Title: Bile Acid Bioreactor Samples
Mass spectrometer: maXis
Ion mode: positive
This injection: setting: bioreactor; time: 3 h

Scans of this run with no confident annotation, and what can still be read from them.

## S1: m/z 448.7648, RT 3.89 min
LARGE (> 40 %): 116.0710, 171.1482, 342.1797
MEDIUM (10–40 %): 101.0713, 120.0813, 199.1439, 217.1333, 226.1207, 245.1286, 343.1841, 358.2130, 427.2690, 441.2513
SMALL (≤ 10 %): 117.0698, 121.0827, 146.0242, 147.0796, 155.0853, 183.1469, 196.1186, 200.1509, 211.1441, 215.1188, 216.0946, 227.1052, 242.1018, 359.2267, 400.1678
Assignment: By mass alone: 116.0710 C5H10NO2+, 101.0713 C4H9N2O+.

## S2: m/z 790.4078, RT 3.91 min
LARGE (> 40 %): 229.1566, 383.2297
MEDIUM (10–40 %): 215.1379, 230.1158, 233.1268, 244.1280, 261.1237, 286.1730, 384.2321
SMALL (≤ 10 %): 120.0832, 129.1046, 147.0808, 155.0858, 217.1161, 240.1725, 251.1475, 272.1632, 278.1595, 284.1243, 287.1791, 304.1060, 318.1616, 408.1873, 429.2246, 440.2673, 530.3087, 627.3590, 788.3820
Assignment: Peaks explained: 261.1237 C14H17N2O3+, 215.1379 C10H19N2O3+, 155.0858 C12H11+. [M+H]+ of C41H55N7O9; a weak lead is CCC(C)C(NC(=O)C1CCCN1C(=O)CNC(=O)C1CCCN1C(=O)C(Cc1ccccc1)NC(=O)C1CCCN1C(=O)C(N)Cc1ccc(O)cc1)C(=O)O or something close to it.
Chance of each structure for C41H55N7O9 [M+H]+: CCC(C)C(NC(=O)C1CCCN1C(=O)CNC(=O)C1CCCN1C(=O)C(Cc1ccccc1)NC(=O)C1CCCN1C(=O)C(N)Cc1ccc(O)cc1)C(=O)O 58%; other 42%

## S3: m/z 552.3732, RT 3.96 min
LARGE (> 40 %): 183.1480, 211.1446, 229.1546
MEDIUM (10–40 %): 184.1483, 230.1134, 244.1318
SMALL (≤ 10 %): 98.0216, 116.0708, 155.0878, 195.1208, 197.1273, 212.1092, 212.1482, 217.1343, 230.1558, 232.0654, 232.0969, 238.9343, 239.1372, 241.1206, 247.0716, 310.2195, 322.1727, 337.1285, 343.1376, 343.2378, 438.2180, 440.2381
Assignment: Fragments: 230.1134 C9H16N3O4+, 229.1546 C11H21N2O3+, 211.1446 C11H19N2O2+, 183.1480 C10H19N2O+. Likely formula C28H49N5O6 ([M+H]+, ion C28H50N5O6+).
Chance of each structure for C28H49N5O6 [M+H]+: CCC(C)C(N)C(=O)N1CCCC1C(=O)NC(C(=O)N1CCCC1C(=O)NC(C(=O)O)C(C)CC)C(C)CC (in silico) 16%; CC(C)CC(N)C(=O)N1CCCC1C(=O)NC(CC(C)C)C(=O)N1CCCC1C(=O)NC(CC(C)C)C(=O)O 5%; other 79%

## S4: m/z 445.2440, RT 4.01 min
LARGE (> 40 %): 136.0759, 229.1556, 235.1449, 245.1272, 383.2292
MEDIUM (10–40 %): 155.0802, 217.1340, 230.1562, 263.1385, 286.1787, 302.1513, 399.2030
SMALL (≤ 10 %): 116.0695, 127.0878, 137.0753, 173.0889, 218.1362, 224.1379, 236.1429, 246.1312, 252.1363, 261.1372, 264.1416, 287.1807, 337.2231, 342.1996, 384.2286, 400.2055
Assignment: Losses from the precursor: C2H6O to 399.2030. By mass alone: 116.0695 C5H10NO2+.

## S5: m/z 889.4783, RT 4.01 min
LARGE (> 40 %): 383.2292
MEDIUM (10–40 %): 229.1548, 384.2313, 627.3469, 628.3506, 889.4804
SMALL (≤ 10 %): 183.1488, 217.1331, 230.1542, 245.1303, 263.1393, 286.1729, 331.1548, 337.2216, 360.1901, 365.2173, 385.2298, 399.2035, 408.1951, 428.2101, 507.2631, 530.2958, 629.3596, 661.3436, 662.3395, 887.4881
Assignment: Fragment formulas: 229.1548 C11H21N2O3+, 217.1331 C13H17N2O+. [M+H]+ of C46H64N8O10; a weak lead is CCC(C)C(NC(=O)C1CCCN1C(=O)CNC(=O)C1CCCN1C(=O)C(Cc1ccccc1)NC(=O)C1CCCN1C(=O)C(Cc1ccc(O)cc1)NC(=O)C(N)C(C)C)C(=O)O or something close to it.
Chance of each structure for C46H64N8O10 [M+H]+: CCC(C)C(NC(=O)C1CCCN1C(=O)CNC(=O)C1CCCN1C(=O)C(Cc1ccccc1)NC(=O)C1CCCN1C(=O)C(Cc1ccc(O)cc1)NC(=O)C(N)C(C)C)C(=O)O 38%; other 62%

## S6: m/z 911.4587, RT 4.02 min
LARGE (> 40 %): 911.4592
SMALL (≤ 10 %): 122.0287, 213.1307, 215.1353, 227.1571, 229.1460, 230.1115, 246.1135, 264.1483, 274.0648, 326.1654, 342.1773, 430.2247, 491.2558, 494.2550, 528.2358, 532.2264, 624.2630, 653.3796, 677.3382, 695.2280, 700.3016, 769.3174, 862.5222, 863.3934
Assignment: [M+Na]+ of C46H64N8O10; a weak lead is CCC(C)C(NC(=O)C1CCCN1C(=O)CNC(=O)C1CCCN1C(=O)C(Cc1ccccc1)NC(=O)C1CCCN1C(=O)C(Cc1ccc(O)cc1)NC(=O)C(N)C(C)C)C(=O)O or something close to it. Another ion of the same compound would help confirm this.

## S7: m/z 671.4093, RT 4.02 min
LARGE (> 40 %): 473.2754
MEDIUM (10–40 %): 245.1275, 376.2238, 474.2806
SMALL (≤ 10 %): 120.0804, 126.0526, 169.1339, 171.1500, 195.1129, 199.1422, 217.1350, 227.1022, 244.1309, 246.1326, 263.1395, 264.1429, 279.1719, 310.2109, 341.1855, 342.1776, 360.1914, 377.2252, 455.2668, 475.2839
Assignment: Main product ions: 263.1395 C14H19N2O3+, 245.1275 C14H17N2O2+, 217.1350 C13H17N2O+, 120.0804 C8H10N+. [M+H]+ of C35H54N6O7; a weak lead is CC(C)CC(NC(=O)C(Cc1ccccc1)NC(=O)C1CCCN1C(=O)C1CCCN1C(=O)C(NC(=O)C(N)C(C)C)C(C)C)C(=O)O or something close to it.
Chance of each structure for C35H54N6O7 [M+H]+: CC(C)CC(NC(=O)C(Cc1ccccc1)NC(=O)C1CCCN1C(=O)C1CCCN1C(=O)C(NC(=O)C(N)C(C)C)C(C)C)C(=O)O 57%; CCC(C)C(NC(=O)C(Cc1ccccc1)NC(=O)C1CCCN1C(=O)C1CCCN1C(=O)C(NC(=O)C(N)C(C)C)C(C)C)C(=O)O (in silico) 5%; other 38%

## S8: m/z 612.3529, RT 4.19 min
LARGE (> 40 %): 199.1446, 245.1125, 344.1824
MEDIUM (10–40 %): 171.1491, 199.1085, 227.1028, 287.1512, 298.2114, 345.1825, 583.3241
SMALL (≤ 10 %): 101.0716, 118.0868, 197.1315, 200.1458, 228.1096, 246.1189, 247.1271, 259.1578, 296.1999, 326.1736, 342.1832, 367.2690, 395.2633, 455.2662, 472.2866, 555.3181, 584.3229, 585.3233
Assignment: By mass alone: 118.0868 C5H12NO2+, 101.0716 C4H9N2O+.

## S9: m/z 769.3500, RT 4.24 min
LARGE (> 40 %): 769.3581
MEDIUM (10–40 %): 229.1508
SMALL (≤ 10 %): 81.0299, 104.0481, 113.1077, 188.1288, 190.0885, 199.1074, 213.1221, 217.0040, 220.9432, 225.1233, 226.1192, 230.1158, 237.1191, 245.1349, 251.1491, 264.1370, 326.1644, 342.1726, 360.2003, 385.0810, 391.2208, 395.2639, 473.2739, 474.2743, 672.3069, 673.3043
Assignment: Likely formula C39H50N6O9 ([M+Na]+, ion C39H50N6NaO9+). Another ion of the same compound would help confirm this.

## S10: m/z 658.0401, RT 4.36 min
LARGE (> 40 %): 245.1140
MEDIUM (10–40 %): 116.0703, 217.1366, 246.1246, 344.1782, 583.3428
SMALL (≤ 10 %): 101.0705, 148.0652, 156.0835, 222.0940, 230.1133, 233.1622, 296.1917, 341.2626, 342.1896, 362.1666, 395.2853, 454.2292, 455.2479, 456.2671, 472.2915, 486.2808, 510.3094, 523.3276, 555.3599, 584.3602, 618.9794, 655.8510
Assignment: By mass alone: 116.0703 C5H10NO2+, 101.0705 C4H9N2O+.

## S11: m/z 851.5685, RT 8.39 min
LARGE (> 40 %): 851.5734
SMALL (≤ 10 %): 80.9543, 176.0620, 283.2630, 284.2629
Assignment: Ion formula probably C42H84NaO15+. Another ion of the same compound would help confirm this.

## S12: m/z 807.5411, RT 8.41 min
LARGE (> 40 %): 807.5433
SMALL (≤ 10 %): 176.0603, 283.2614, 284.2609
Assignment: Composition C40H80NaO14+; not identified further. Another ion of the same compound would help confirm this.

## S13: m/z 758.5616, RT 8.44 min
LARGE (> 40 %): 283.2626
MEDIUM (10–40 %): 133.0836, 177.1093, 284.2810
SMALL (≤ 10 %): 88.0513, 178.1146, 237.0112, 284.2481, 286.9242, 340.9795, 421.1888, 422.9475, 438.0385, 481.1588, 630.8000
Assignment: [M+NH4]+ of C38H76O13; a weak lead is CCCCCCCCCCCCCCCC(=O)OCCOCCOCCOCCOCCOCCOCCOCCOCCOCCOCCO or something close to it. A better scan would help confirm this.
Chance of each structure for C38H76O13 [M+NH4]+: CCCCCCCCCCCCCCCC(=O)OCCOCCOCCOCCOCCOCCOCCOCCOCCOCCOCCO 66%; other 34%

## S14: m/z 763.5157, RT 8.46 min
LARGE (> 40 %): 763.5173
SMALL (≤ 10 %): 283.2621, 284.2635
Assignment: [M+Na]+ of C38H76O13; probably CCCCCCCCCCCCCCCC(=O)OCCOCCOCCOCCOCCOCCOCCOCCOCCOCCOCCO or a near isomer.
Chance of each structure for C38H76O13 [M+Na]+: CCCCCCCCCCCCCCCC(=O)OCCOCCOCCOCCOCCOCCOCCOCCOCCOCCOCCO 73%; other 27%

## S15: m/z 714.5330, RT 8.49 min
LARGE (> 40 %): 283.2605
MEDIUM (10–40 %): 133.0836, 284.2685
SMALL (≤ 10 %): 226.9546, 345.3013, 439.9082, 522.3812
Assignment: Fragments: 345.3013 C20H41O4+, 283.2605 C18H35O2+. [M+NH4]+ of C36H72O12; probably CCCCCCCCCCCCCCCC(=O)OCCOCCOCCOCCOCCOCCOCCOCCOCCOCCO or a near isomer.
Chance of each structure for C36H72O12 [M+NH4]+: CCCCCCCCCCCCCCCC(=O)OCCOCCOCCOCCOCCOCCOCCOCCOCCOCCO 72%; other 28%

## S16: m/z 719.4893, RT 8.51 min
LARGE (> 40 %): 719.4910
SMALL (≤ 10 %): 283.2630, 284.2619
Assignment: Likely formula C36H72O12 ([M+Na]+, ion C36H72NaO12+). A better scan would help confirm this.
Chance of each structure for C36H72O12 [M+Na]+: CCCCCCCCCCCCCCCC(=O)OCCOCCOCCOCCOCCOCCOCCOCCOCCOCCO 38%; other 62%

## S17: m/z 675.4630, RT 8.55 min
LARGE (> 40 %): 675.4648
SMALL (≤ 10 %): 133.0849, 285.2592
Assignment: [M+Na]+ of C34H68O11; a weak lead is CCCCCCCCCCCCCCCC(=O)OCCOCCOCCOCCOCCOCCOCCOCCOCCO or something close to it. Another ion of the same compound would help confirm this.

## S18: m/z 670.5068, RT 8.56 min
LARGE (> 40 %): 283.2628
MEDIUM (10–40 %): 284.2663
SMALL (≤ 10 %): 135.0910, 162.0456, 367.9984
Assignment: [M+NH4]+ of C34H68O11; a weak lead is CCCCCCCCCCCCCCCC(=O)OCCOCCOCCOCCOCCOCCOCCOCCOCCO or something close to it. A better scan would help confirm this.
Chance of each structure for C34H68O11 [M+NH4]+: CCCCCCCCCCCCCCCC(=O)OCCOCCOCCOCCOCCOCCOCCOCCOCCO 62%; other 38%

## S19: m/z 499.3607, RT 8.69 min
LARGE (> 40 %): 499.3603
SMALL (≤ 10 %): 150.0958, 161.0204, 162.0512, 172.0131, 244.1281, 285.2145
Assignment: Composition C26H52NaO7+; not identified further. Another ion of the same compound would help confirm this.
